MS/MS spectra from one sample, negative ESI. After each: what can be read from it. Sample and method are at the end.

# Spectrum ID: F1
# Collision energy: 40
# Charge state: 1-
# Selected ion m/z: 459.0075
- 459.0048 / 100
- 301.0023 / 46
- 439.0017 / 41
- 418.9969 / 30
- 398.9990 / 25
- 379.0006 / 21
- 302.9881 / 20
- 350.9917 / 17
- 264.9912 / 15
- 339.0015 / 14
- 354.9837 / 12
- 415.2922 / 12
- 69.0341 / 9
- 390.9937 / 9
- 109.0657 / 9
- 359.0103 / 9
No confident match or formula. The spectrum may be mixed. RT = 6.9 min

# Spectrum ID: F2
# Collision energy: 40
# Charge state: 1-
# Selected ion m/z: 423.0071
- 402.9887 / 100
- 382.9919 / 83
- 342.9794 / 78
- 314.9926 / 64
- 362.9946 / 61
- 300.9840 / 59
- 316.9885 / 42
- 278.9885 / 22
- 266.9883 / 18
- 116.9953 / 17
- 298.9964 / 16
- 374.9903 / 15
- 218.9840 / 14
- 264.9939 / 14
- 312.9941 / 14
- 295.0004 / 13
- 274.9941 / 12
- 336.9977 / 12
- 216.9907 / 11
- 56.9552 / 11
Reads as inorganic or metal-containing ion. This scan alone may not settle the call. The spectrum may be mixed. RT = 6.9 min

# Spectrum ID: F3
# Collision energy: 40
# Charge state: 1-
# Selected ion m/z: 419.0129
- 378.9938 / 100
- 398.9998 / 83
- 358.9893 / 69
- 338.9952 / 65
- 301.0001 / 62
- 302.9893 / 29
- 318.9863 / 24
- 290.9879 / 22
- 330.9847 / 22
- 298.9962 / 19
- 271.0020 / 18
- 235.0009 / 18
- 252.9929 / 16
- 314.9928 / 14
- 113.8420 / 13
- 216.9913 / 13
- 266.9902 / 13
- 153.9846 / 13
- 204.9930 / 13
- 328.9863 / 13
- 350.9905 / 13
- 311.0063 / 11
Reads as metal adduct ion. The spectrum may be mixed. RT = 6.9 min

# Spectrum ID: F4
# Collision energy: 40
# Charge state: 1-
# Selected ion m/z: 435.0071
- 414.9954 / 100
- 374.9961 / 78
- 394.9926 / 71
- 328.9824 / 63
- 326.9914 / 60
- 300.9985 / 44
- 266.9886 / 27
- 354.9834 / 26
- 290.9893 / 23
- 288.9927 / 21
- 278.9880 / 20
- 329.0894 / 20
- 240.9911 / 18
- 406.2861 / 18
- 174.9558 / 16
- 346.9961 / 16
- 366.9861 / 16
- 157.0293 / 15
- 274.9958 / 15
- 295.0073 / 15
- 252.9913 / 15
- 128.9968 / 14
Best ion formula, uncertain: C14H10F7N2O2S2-. This scan alone may not settle the call. The spectrum may be mixed. RT = 6.9 min

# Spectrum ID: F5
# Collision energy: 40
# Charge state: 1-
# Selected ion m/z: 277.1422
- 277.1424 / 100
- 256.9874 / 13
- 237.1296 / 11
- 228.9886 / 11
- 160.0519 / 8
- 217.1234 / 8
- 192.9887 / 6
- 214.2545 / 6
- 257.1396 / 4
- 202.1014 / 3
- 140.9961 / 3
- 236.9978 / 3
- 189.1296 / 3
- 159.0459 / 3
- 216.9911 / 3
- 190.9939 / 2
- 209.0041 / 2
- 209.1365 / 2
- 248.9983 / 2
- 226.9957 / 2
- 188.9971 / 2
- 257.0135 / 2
Best ion formula, uncertain: C16H21O4-. RT = 6.9 min

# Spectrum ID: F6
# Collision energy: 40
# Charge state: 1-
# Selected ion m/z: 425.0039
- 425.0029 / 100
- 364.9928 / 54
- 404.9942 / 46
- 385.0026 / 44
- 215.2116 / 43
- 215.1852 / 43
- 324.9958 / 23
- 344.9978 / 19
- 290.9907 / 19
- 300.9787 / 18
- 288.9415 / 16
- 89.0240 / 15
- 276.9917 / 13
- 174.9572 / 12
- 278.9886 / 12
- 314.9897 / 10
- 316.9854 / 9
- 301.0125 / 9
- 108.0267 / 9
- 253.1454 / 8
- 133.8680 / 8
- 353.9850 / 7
Losses from the precursor: HF to 404.9942. The spectrum may be mixed. RT = 6.9 min

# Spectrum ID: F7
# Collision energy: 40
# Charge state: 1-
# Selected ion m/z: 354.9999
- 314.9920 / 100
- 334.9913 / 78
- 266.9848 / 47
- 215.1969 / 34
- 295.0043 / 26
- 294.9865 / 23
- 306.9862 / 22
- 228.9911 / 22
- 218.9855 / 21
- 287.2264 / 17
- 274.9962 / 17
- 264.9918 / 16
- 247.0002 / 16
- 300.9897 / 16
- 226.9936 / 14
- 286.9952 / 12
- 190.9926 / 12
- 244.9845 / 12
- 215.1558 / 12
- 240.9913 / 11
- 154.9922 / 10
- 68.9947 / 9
Losses from the precursor: HF to 334.9913. The spectrum may be mixed. RT = 7.0 min

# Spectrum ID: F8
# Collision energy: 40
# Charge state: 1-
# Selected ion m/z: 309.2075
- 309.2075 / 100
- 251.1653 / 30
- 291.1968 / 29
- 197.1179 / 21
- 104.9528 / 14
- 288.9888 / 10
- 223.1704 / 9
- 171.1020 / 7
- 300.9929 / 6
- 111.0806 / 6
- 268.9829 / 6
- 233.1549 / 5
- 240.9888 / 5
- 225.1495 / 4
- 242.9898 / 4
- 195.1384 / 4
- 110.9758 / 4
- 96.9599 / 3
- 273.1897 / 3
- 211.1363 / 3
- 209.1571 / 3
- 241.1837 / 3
Not annotated. RT = 7.0 min

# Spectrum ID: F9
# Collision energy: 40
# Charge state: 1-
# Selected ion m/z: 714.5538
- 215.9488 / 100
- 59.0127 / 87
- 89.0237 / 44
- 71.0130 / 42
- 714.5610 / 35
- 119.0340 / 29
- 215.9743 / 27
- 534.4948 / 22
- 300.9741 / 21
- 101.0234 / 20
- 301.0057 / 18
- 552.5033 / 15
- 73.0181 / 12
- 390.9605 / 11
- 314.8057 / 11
Best ion formula, uncertain: C40H76NO9-. RT = 7.0 min

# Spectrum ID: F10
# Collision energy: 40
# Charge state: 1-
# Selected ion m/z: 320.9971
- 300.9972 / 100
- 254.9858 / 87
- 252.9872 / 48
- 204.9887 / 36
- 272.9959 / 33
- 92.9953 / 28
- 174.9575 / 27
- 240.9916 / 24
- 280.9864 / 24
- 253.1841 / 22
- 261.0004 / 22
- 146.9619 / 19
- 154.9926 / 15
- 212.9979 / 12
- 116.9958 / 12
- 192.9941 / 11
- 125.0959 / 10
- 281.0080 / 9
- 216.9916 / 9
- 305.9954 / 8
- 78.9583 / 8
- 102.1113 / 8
Reads as metal adduct ion. The spectrum may be mixed. RT = 7.0 min

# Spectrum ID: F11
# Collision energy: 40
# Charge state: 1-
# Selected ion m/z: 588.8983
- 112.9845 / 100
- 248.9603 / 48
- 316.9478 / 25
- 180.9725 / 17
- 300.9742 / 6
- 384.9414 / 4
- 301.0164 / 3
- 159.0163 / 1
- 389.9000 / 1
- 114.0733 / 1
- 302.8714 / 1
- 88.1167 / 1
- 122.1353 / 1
Reads as inorganic or metal-containing ion. RT = 7.0 min

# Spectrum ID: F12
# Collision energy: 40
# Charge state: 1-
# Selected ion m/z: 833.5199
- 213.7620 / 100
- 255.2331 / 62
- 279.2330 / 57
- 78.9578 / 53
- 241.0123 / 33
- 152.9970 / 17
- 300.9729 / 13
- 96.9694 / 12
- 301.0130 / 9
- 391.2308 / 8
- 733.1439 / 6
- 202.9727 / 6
The ion is C43H78O13P-. This scan alone may not settle the call. RT = 7.0 min

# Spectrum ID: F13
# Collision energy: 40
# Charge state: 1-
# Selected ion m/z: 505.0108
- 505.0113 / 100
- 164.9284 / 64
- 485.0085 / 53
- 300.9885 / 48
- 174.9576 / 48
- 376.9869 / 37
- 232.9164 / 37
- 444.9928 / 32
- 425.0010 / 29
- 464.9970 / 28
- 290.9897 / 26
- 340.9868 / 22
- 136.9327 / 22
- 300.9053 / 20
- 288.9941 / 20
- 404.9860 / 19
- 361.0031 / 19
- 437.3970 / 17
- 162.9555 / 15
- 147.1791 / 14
Reads as inorganic or metal-containing ion. This scan alone may not settle the call. The spectrum may be mixed. RT = 7.0 min

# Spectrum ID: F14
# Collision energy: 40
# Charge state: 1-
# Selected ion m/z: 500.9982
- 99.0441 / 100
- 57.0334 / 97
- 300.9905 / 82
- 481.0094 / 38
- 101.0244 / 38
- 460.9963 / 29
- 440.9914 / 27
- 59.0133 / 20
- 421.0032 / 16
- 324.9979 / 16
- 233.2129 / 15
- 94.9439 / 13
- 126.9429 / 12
No confident match or formula. The spectrum may be mixed. RT = 7.0 min

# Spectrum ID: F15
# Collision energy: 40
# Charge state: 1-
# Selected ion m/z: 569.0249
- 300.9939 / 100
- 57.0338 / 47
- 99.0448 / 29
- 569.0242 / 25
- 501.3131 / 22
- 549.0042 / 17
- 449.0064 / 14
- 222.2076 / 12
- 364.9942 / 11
Unknown. The spectrum may be mixed. RT = 7.0 min

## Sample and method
Organism or sample type: Triticum aestivum
MS platform: Thermo Q Exactive HF-X Orbitrap
Sample metadata: strain: Zhengmai 7698; method: negative polarity, C18; material: grain; extract: 80% methanol; sample source: wheat grains; chromatography: Reversed phase; Thermo Hypersil GOLD C18 (100 x 2.1mm, 1.9um)
Title: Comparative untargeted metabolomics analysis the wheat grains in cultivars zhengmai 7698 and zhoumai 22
